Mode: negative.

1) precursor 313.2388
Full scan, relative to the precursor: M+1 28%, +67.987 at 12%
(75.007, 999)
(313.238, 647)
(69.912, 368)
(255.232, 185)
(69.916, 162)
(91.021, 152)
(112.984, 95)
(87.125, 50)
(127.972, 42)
Composition C18H33O4-; not identified further. Much of the strong signal is not assigned to this ion. RT 16.2 min. Collision energy 21.5.

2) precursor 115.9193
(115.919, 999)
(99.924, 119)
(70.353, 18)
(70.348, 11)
Reads as inorganic or metal-containing ion. This scan alone may not settle the call. RT 16.2 min. Collision energy 21.5.

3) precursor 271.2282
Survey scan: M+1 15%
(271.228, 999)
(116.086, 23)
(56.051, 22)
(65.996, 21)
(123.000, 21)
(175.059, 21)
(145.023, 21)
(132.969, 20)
Best ion formula, uncertain: C16H31O3-. This scan alone may not settle the call. RT 16.2 min. Collision energy 21.5.

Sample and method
Organism or sample type: Solanum lycopersicum
Mass spectrometer: Thermo Q Exactive Plus Orbitrap
This injection: treatment: control (no waterlogging); material: roots; strain: Moneymaker; method: C30 reversed phase, negative mode; extract: isopropanol/chloroform/methanol lipid extraction; chromatography: Reversed phase; Thermo Accucore C30 (150 x 2.1mm,2.6um)
Project: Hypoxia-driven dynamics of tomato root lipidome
